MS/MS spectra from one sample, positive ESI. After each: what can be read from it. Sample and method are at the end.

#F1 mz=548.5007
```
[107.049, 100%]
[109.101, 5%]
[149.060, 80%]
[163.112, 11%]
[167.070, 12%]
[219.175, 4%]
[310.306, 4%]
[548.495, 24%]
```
Main product ions: 167.070 C9H11O3+, 163.112 C11H15O+, 149.060 C9H9O2+, 107.049 C7H7O+. Likely Irganox 1076, CCCCCCCCCCCCCCCCCCOC(=O)CCc1cc(C(C)(C)C)c(O)c(C(C)(C)C)c1 or a close isomer (C35H62O3, [M+NH4]+). Likely class: Fatty Acyls. Estimated probability 0.81. Observed at 62.2 min.
Ranked candidates for C35H62O3 [M+NH4]+: Irganox 1076, CCCCCCCCCCCCCCCCCCOC(=O)CCc1cc(C(C)(C)C)c(O)c(C(C)(C)C)c1 (0.81); other (0.19)

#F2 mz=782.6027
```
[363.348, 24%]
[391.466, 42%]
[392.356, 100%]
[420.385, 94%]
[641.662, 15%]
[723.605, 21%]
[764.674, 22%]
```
Ion formula probably C45H85NO7P+. This scan alone may not settle the call. Estimated probability 0.70. Observed at 62.0 min.

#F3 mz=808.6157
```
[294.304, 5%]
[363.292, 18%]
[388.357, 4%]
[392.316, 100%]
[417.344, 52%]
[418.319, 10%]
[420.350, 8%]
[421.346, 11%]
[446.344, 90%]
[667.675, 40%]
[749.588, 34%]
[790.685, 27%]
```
Ion formula probably C47H87NO7P+. This scan alone may not settle the call. Observed at 62.1 min.

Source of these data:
Source: Homo sapiens
Acquired on: LTQ Orbitrap Velos
Sample metadata: method: lipidomics, positive mode; material: Calu-3 2B4 cells; treatment: icMERS-CoV infection; time: 7 hours
Dataset: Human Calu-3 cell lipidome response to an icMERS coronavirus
